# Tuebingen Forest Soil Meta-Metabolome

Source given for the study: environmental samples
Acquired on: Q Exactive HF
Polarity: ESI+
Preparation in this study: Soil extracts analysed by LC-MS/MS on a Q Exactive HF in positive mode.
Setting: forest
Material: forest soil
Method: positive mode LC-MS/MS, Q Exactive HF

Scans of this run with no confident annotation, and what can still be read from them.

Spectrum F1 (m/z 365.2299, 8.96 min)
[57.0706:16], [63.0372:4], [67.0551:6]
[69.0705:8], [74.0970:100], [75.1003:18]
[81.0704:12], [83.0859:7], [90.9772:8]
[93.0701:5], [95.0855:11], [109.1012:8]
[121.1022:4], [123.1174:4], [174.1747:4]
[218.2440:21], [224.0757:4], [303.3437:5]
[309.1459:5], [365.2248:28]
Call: Ion formula probably C19H34NaO5+. Another ion of the same compound would help confirm this. Much of the strong signal is not assigned to this ion.

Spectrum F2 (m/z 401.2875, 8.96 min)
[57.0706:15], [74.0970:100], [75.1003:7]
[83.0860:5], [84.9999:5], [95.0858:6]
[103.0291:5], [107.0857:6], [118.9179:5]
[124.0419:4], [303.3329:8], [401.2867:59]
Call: Ion formula C20H42NaO6+; adduct and structure open. Another ion of the same compound would help confirm this. Much of the strong signal is not assigned to this ion.

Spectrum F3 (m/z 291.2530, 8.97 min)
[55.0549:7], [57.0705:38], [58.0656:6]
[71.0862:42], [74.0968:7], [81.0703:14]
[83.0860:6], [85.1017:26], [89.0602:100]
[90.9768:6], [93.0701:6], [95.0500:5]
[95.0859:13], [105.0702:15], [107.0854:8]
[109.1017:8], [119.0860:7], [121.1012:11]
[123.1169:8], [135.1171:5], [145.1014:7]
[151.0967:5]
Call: [M+H]+ of C16H34O4; a weak lead is 2-[2-(2-decoxyethoxy)ethoxy]ethanol, CCCCCCCCCCOCCOCCOCCO or something close to it. Likely class: Organooxygen compounds.
Structure candidates for C16H34O4 [M+H]+, most likely first: 0.43 2-[2-(2-decoxyethoxy)ethoxy]ethanol, CCCCCCCCCCOCCOCCOCCO; 0.57 other
Annotated peaks: 151.0967 C6H15O4+; 135.1171 C10H15+; 123.1169 C9H15+; 121.1012 C9H13+; 119.0860 C9H11+; 109.1017 C8H13+; 107.0854 C8H11+; 105.0702 C8H9+; 95.0859 C7H11+; 95.0500 C6H7O+; 93.0701 C7H9+; 85.1017 C6H13+; 83.0860 C6H11+; 81.0703 C6H9+; 71.0862 C5H11+; 57.0705 C4H9+; 55.0549 C4H7+

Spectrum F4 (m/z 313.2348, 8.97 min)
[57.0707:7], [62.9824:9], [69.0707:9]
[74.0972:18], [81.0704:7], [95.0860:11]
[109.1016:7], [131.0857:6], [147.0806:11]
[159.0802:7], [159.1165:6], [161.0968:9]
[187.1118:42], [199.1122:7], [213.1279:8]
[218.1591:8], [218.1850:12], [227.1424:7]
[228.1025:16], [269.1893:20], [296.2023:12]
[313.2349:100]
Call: Ion formula C16H34NaO4+; adduct and structure open. Another ion of the same compound would help confirm this.

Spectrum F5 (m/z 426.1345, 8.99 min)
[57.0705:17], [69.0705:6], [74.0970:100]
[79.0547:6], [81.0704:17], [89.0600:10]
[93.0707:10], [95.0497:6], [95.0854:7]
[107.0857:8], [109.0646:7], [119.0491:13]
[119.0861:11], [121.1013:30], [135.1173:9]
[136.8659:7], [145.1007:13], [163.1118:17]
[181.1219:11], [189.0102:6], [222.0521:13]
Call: Small ions: 163.1118 C11H15O+, 135.1173 C10H15+, 121.1013 C9H13+, 119.0861 C9H11+, 119.0491 C8H7O+, 107.0857 C8H11+, 95.0854 C7H11+, 95.0497 C6H7O+, 89.0600 C4H9O2+, 81.0704 C6H9+, 79.0547 C6H7+, 74.0970 C4H12N+, 69.0705 C5H9+, 57.0705 C4H9+. Ranked ion formulas (unconfirmed): C14H24N3O12+ (84% of fragment height). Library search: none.

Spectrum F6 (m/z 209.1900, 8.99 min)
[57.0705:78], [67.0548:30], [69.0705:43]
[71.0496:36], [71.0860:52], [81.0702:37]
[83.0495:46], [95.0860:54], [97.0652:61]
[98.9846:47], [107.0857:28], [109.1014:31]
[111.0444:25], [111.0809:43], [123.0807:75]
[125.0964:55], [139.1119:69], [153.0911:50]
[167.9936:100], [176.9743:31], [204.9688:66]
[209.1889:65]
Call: Small ions: 139.1119 C9H15O+, 125.0964 C8H13O+, 123.0807 C8H11O+, 111.0809 C7H11O+, 109.1014 C8H13+, 107.0857 C8H11+, 97.0652 C6H9O+, 95.0860 C7H11+, 83.0495 C5H7O+, 81.0702 C6H9+, 71.0860 C5H11+, 71.0496 C4H7O+, 69.0705 C5H9+, 67.0548 C5H7+, 57.0705 C4H9+. Formula: undetermined. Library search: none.

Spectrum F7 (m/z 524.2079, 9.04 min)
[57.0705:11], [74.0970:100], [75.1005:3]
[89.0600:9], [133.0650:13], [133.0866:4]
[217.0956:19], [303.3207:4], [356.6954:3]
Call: Small ions: 89.0600 C4H9O2+, 74.0970 C4H12N+, 57.0705 C4H9+. Ranked ion formulas (unconfirmed): C20H34N3O13+ (66% of fragment height). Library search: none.

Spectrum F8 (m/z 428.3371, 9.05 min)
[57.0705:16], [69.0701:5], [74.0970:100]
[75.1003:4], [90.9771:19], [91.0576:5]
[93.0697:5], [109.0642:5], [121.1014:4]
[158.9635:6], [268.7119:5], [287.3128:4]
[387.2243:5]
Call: Ion formula probably C24H46NO5+. Another ion of the same compound would help confirm this.
Annotated peaks: 121.1014 C9H13+; 109.0642 C7H9O+; 93.0697 C7H9+; 74.0970 C4H12N+; 69.0701 C5H9+; 57.0705 C4H9+

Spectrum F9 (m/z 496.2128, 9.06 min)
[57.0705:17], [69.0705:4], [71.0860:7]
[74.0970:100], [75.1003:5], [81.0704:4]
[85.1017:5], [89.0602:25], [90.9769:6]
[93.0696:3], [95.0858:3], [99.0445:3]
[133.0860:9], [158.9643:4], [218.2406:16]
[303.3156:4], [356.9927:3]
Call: Small ions: 133.0860 C6H13O3+, 89.0602 C4H9O2+, 74.0970 C4H12N+, 71.0860 C5H11+, 57.0705 C4H9+. Commonly read as 89.0602 (polyethylene glycol unit), though other structures fit. Ranked ion formulas (unconfirmed): C19H34N3O12+ (67% of fragment height). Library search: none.

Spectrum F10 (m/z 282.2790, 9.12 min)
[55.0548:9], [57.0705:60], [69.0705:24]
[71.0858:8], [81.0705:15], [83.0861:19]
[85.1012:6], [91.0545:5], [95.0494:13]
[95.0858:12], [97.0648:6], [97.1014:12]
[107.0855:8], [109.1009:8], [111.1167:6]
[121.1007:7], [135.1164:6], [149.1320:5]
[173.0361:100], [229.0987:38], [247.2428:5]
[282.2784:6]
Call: Ion formula C18H36NO+; adduct and structure open.
Annotated peaks: 282.2784 C18H36NO+ (precursor); 247.2428 C18H31+ (loss of H2O + NH3); 149.1320 C11H17+; 135.1164 C10H15+; 121.1007 C9H13+; 111.1167 C8H15+; 109.1009 C8H13+; 107.0855 C8H11+; 97.1014 C7H13+; 97.0648 C6H9O+; 95.0858 C7H11+; 95.0494 C6H7O+; 91.0545 C7H7+; 85.1012 C6H13+; 83.0861 C6H11+; 81.0705 C6H9+; 71.0858 C5H11+; 69.0705 C5H9+; 57.0705 C4H9+; 55.0548 C4H7+

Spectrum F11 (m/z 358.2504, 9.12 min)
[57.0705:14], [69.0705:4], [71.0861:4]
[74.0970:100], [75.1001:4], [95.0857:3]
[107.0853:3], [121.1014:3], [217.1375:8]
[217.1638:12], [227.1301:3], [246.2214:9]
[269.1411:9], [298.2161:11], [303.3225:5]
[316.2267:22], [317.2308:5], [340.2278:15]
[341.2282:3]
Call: Small ions: 74.0970 C4H12N+, 57.0705 C4H9+. Ranked ion formulas (unconfirmed): C19H37NO3P+ (39% of fragment height). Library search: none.

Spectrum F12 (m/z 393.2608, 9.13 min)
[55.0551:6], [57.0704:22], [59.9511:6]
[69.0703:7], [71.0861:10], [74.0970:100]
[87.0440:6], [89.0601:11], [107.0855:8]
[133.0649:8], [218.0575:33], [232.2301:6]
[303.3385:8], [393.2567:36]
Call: Ion formula probably C21H38NaO5+. Another ion of the same compound would help confirm this. Much of the strong signal is not assigned to this ion.

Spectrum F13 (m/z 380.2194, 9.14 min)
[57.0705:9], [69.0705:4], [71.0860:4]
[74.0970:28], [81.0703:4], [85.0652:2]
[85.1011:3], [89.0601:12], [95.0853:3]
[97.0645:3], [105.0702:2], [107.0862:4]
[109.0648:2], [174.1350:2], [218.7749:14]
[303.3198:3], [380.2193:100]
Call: C22H31NNaO3+; most likely C22H31NO3 as [M+Na]+. No structure assigned. Another ion of the same compound would help confirm this.
Annotated peaks: 380.2193 C22H31NNaO3+ (precursor); 109.0648 C7H9O+; 107.0862 C8H11+; 105.0702 C8H9+; 97.0645 C6H9O+; 95.0853 C7H11+; 85.1011 C6H13+; 85.0652 C5H9O+; 81.0703 C6H9+; 74.0970 C4H12N+; 71.0860 C5H11+; 69.0705 C5H9+; 57.0705 C4H9+

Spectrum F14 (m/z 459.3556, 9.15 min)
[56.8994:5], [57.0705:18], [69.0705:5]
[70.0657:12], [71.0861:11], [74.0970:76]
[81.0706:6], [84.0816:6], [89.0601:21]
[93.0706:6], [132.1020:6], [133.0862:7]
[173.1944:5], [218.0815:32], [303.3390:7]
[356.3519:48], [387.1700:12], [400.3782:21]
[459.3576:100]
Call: Small ions: 133.0862 C6H13O3+, 132.1020 C6H14NO2+, 93.0706 C7H9+, 89.0601 C4H9O2+, 81.0706 C6H9+, 74.0970 C4H12N+, 71.0861 C5H11+, 70.0657 C4H8N+, 69.0705 C5H9+, 57.0705 C4H9+. Commonly read as 89.0601 (polyethylene glycol unit), 70.0657 (proline immonium), though other structures fit. Formula: undetermined. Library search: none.

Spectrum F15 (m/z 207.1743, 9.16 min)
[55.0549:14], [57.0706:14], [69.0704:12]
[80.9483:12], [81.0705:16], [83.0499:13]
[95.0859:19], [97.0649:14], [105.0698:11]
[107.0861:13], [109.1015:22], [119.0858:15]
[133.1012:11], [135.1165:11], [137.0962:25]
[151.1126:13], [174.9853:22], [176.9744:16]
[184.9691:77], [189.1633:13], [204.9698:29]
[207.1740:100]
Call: Ion formula C14H23O+; adduct and structure open. This scan alone may not settle the call.
Annotated peaks: 207.1740 C14H23O+ (precursor); 151.1126 C10H15O+ (loss of C4H8); 137.0962 C9H13O+ (loss of C5H10); 135.1165 C10H15+ (loss of C4H8O); 133.1012 C10H13+ (loss of C4H10O); 119.0858 C9H11+ (loss of C5H12O); 109.1015 C8H13+ (loss of C6H10O); 107.0861 C8H11+; 105.0698 C8H9+; 97.0649 C6H9O+; 95.0859 C7H11+; 83.0499 C5H7O+; 81.0705 C6H9+; 69.0704 C5H9+; 57.0706 C4H9+; 55.0549 C4H7+

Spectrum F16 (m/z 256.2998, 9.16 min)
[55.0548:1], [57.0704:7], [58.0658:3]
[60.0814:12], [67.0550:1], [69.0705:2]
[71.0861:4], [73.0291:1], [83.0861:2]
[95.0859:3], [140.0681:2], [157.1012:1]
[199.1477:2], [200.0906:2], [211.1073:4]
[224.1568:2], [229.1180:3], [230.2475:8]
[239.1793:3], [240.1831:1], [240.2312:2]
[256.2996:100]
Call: Ion formula C17H38N+; adduct and structure open.

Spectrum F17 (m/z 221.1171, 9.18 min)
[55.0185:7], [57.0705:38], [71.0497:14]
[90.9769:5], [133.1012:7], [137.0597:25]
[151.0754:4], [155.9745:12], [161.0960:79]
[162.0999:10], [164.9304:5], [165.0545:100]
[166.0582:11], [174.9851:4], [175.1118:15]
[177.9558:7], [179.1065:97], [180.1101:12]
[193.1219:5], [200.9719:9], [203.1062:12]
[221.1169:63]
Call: C13H17O3+; most likely C13H16O3 as [M+H]+. No structure assigned.
Structure candidates for C13H16O3 [M+H]+, most likely first: 0.10 1-(5-Acetyl-2-hydroxyphenyl)-3-methylbutan-1-one, CC(=O)c1ccc(O)c(C(=O)CC(C)C)c1; 0.03 7-tert-butyl-1-oxaspiro[4.5]deca-6,9-diene-2,8-dione, CC(C)(C)C1=CC2(C=CC1=O)CCC(=O)O2; 0.87 other
Annotated peaks: 221.1169 C13H17O3+ (precursor); 179.1065 C11H15O2+ (loss of C2H2O); 175.1118 C12H15O+ (loss of CH2O2); 165.0545 C9H9O3+ (loss of C4H8); 161.0960 C11H13O+ (loss of C2H4O2); 151.0754 C9H11O2+ (loss of C4H6O); 137.0597 C8H9O2+ (loss of C5H8O); 133.1012 C10H13+ (loss of C3H4O3); 71.0497 C4H7O+; 57.0705 C4H9+; 55.0185 C3H3O+

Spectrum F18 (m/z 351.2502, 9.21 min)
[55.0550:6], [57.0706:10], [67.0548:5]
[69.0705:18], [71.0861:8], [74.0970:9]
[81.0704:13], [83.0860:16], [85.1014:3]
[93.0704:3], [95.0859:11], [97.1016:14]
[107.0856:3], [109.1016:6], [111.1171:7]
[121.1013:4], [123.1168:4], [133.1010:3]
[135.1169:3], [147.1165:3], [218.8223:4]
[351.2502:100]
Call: Ion formula probably C19H36NaO4+.
Annotated peaks: 351.2502 C19H36NaO4+ (precursor); 147.1165 C11H15+; 135.1169 C10H15+; 133.1010 C10H13+; 123.1168 C9H15+; 121.1013 C9H13+; 111.1171 C8H15+; 109.1016 C8H13+; 107.0856 C8H11+; 97.1016 C7H13+; 95.0859 C7H11+; 93.0704 C7H9+; 85.1014 C6H13+; 83.0860 C6H11+; 81.0704 C6H9+; 71.0861 C5H11+; 69.0705 C5H9+; 67.0548 C5H7+; 57.0706 C4H9+; 55.0550 C4H7+

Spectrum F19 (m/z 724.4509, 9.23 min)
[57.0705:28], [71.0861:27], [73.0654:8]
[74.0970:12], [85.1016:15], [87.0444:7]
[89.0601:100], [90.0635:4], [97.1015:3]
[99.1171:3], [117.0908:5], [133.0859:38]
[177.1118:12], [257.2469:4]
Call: [M+NH4]+ of C32H66O14S; a weak lead is CCCCCCCCCCCCOCCOCCOCCOCCOCCOCCOCCOCCOCCOCCOS(=O)(=O)O or something close to it.
Structure candidates for C32H66O14S [M+NH4]+, most likely first: 0.61 CCCCCCCCCCCCOCCOCCOCCOCCOCCOCCOCCOCCOCCOCCOS(=O)(=O)O; 0.39 other
Annotated peaks: 177.1118 C8H17O4+; 133.0859 C6H13O3+; 117.0908 C6H13O2+; 89.0601 C4H9O2+; 87.0444 C4H7O2+; 85.1016 C6H13+; 73.0654 C4H9O+; 71.0861 C5H11+; 57.0705 C4H9+

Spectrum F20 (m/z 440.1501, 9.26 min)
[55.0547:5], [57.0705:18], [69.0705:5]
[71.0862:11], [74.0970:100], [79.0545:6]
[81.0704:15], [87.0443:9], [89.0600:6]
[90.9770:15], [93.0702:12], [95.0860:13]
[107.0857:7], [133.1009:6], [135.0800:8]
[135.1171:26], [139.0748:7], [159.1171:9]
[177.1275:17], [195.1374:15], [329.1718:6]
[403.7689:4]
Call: Small ions: 159.1171 C12H15+, 135.1171 C10H15+, 107.0857 C8H11+, 95.0860 C7H11+, 93.0702 C7H9+, 89.0600 C4H9O2+, 87.0443 C4H7O2+, 81.0704 C6H9+, 79.0545 C6H7+, 74.0970 C4H12N+, 71.0862 C5H11+, 69.0705 C5H9+. Ranked ion formulas (unconfirmed): C15H26N3O12+ (78% of fragment height). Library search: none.

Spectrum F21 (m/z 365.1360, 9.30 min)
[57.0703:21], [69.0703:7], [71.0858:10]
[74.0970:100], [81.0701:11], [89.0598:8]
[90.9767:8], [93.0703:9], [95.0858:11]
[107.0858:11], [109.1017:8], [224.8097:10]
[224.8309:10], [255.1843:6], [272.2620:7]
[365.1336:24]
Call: Small ions: 109.1017 C8H13+, 107.0858 C8H11+, 95.0858 C7H11+, 93.0703 C7H9+, 89.0598 C4H9O2+, 81.0701 C6H9+, 74.0970 C4H12N+, 71.0858 C5H11+, 69.0703 C5H9+, 57.0703 C4H9+. Formula: undetermined. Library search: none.

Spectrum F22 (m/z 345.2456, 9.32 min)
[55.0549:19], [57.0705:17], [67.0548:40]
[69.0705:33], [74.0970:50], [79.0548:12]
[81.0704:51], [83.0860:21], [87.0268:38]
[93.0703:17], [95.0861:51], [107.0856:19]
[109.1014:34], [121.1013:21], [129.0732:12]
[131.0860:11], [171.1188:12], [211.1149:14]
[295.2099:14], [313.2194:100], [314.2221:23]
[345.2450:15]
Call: Precursor loses CH4O to 313.2194. Small ions: 131.0860 C10H11+, 121.1013 C9H13+, 109.1014 C8H13+, 107.0856 C8H11+, 95.0861 C7H11+, 93.0703 C7H9+, 83.0860 C6H11+, 81.0704 C6H9+, 79.0548 C6H7+, 74.0970 C4H12N+, 69.0705 C5H9+, 67.0548 C5H7+. Formula: undetermined. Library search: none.
